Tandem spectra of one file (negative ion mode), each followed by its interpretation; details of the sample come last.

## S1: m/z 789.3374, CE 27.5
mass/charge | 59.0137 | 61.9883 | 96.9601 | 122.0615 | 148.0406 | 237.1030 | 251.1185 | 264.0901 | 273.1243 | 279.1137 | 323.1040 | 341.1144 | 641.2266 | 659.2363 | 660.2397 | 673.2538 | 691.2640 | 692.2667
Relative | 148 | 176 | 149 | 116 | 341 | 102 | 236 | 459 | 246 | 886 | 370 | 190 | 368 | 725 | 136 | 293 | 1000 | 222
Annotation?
Small ions: 122.0615 C7H8NO-, 59.0137 C2H3O2-. Formula: undetermined. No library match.

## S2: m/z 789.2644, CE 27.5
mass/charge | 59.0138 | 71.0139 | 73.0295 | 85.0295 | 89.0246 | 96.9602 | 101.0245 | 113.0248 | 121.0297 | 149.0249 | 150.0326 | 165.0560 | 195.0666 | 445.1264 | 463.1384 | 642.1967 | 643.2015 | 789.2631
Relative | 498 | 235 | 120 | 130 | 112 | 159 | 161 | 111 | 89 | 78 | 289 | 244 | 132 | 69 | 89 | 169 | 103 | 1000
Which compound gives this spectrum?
Small ions: 113.0248 C5H5O3-, 101.0245 C4H5O3-, 89.0246 C3H5O3-, 85.0295 C4H5O2-, 73.0295 C3H5O2-, 71.0139 C3H3O2-, 59.0138 C2H3O2-. Often a marker: 113.0248 (hexuronic acid or hexose fragment), 89.0246 (lactate); isomers are possible. Formula: undetermined. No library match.

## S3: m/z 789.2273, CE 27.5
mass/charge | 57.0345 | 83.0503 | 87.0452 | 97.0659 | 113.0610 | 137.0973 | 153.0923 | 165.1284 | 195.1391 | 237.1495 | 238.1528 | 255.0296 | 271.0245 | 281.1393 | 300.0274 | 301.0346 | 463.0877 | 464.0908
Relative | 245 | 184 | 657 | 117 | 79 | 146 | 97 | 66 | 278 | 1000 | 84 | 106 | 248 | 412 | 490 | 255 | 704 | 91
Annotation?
Small ions: 165.1284 C11H17O-, 137.0973 C9H13O-, 113.0610 C6H9O2-, 97.0659 C6H9O-, 87.0452 C4H7O2-, 83.0503 C5H7O-, 57.0345 C3H5O-. Formula: undetermined. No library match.

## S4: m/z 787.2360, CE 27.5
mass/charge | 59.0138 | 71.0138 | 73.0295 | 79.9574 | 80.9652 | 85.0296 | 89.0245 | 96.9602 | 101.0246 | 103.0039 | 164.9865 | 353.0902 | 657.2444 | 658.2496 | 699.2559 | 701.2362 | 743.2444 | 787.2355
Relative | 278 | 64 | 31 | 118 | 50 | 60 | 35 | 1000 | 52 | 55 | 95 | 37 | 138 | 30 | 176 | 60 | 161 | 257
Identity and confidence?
Small ions: 103.0039 C3H3O4-, 101.0246 C4H5O3-, 85.0296 C4H5O2-, 71.0138 C3H3O2-, 59.0138 C2H3O2-. Formula: undetermined. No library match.

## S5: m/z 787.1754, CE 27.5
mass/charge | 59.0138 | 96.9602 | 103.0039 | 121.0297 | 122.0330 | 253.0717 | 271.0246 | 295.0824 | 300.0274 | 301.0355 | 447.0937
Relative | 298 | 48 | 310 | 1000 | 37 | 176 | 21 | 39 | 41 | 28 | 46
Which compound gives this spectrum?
Small ions: 103.0039 C3H3O4-, 59.0138 C2H3O2-. Formula: undetermined. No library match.

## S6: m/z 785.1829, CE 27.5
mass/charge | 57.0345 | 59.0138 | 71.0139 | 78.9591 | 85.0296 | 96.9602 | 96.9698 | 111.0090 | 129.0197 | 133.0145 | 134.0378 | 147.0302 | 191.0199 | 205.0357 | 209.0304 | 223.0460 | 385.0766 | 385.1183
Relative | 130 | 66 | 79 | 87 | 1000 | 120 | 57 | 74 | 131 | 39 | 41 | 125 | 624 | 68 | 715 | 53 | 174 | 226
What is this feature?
Small ions: 147.0302 C5H7O5-, 129.0197 C5H5O4-, 111.0090 C5H3O3-, 85.0296 C4H5O2-, 71.0139 C3H3O2-, 59.0138 C2H3O2-, 57.0345 C3H5O-. Formula: undetermined. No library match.

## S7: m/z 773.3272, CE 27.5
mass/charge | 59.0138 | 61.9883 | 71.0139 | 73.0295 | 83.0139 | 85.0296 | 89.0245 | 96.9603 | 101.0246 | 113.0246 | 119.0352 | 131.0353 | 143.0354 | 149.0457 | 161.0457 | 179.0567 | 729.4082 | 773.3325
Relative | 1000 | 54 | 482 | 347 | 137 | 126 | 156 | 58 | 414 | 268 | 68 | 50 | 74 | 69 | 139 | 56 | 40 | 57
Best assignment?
Small ions: 161.0457 C6H9O5-, 149.0457 C5H9O5-, 143.0354 C6H7O4-, 119.0352 C4H7O4-, 113.0246 C5H5O3-, 101.0246 C4H5O3-, 89.0245 C3H5O3-, 85.0296 C4H5O2-, 83.0139 C4H3O2-, 73.0295 C3H5O2-, 71.0139 C3H3O2-, 59.0138 C2H3O2-. Often a marker: 113.0246 (hexuronic acid or hexose fragment), 89.0245 (lactate); isomers are possible. Formula: undetermined. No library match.

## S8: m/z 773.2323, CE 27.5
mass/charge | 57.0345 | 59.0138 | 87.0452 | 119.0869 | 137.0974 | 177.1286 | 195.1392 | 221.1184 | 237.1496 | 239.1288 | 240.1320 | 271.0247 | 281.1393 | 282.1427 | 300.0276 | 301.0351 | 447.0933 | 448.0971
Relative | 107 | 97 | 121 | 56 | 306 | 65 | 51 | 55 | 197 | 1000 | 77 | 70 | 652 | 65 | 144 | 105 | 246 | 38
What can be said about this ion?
Small ions: 137.0974 C9H13O-, 119.0869 C9H11-, 87.0452 C4H7O2-, 59.0138 C2H3O2-, 57.0345 C3H5O-. Formula: undetermined. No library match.

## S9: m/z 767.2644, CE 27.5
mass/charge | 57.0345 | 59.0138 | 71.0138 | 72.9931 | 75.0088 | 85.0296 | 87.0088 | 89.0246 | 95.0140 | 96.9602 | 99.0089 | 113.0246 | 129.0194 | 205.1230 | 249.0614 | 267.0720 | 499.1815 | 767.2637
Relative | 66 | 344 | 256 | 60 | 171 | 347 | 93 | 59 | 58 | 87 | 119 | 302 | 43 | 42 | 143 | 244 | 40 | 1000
assignment | C3H5O- | C2H3O2- | C3H3O2- | C2HO3- | C2H3O3- | C4H5O2- | C3H3O3- | C3H5O3- | C5H3O2- | - | C4H3O3- | C5H5O3- | C5H5O4- | C13H17O2- | C9H13O8- | C9H15O9- | C23H31O12- | C32H47O21- (precursor)
Which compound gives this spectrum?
C32H47O21-; most likely C32H48O21 as [M-H]-. No structure assigned.

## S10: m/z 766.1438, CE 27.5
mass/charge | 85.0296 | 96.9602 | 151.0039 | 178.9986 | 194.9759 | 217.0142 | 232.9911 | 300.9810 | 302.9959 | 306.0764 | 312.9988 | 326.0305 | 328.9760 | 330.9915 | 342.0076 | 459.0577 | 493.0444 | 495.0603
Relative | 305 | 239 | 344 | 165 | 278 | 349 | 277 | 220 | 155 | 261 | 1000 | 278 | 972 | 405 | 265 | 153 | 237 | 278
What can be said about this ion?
Small ions: 85.0296 C4H5O2-. Formula: undetermined. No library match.

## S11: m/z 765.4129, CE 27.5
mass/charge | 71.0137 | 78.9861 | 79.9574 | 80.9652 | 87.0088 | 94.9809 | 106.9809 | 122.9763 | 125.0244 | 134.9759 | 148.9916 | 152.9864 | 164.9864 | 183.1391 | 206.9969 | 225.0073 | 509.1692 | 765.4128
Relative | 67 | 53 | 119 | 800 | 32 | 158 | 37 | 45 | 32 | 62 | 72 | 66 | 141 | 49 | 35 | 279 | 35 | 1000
assignment | C3H3O2- | CH3O2S- | - | HO3S- | C3H3O3- | CH3O3S- | C2H3O3S- | C2H3O4S- | C6H5O3- | C3H3O4S- | C4H5O4S- | C3H5O5S- | C4H5O5S- | C11H19O2- | C6H7O6S- | C6H9O7S- | C21H33O12S- | C37H65O14S- (precursor)
What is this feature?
Ion formula probably C37H65O14S-.

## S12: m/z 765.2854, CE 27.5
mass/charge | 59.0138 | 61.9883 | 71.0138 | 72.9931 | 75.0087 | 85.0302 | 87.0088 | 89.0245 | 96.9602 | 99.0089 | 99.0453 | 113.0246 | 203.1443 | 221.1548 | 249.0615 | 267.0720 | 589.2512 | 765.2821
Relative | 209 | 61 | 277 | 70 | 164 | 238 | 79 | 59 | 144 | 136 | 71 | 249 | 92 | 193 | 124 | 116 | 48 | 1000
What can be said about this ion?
Small ions: 113.0246 C5H5O3-, 99.0453 C5H7O2-, 99.0089 C4H3O3-, 89.0245 C3H5O3-, 87.0088 C3H3O3-, 85.0302 C4H5O2-, 75.0087 C2H3O3-, 72.9931 C2HO3-, 71.0138 C3H3O2-, 59.0138 C2H3O2-. Often a marker: 113.0246 (hexuronic acid or hexose fragment), 89.0245 (lactate); isomers are possible. Formula: undetermined. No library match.

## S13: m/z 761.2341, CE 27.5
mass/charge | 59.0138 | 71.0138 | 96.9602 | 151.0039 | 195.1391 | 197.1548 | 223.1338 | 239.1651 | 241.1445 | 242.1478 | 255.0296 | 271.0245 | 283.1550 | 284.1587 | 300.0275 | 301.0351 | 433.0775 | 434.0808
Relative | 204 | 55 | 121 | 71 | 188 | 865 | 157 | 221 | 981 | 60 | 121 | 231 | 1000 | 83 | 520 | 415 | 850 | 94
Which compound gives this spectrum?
Small ions: 71.0138 C3H3O2-, 59.0138 C2H3O2-. Formula: undetermined. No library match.

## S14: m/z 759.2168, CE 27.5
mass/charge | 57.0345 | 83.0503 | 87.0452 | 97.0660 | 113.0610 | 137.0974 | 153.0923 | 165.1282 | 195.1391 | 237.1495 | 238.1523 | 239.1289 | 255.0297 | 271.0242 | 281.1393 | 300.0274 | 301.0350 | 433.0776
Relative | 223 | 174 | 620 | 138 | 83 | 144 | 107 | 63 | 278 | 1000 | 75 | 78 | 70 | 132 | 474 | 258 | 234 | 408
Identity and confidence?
Small ions: 137.0974 C9H13O-, 113.0610 C6H9O2-, 97.0660 C6H9O-, 87.0452 C4H7O2-, 83.0503 C5H7O-, 57.0345 C3H5O-. Formula: undetermined. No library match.

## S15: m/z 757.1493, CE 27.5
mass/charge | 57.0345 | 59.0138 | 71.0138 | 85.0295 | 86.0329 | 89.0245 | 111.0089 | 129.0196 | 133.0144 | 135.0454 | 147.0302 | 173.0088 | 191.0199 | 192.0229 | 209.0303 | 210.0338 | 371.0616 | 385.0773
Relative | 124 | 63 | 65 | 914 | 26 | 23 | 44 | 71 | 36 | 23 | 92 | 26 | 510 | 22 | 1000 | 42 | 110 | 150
assignment | C3H5O- | C2H3O2- | C3H3O2- | C4H5O2- | - | - | C5H3O3- | C5H5O4- | - | - | C5H7O5- | - | C6H7O7- | - | C6H9O8- | - | C15H15O11- | C16H17O11-
Best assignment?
Ion formula probably C31H33O22-.

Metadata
Species named by the depositors: Pithecellobium dulce
Mass spectrometer: Q Exactive
Title: Reference metabolome of Pithecellobium dulce, several tissues, redundant spectra removed
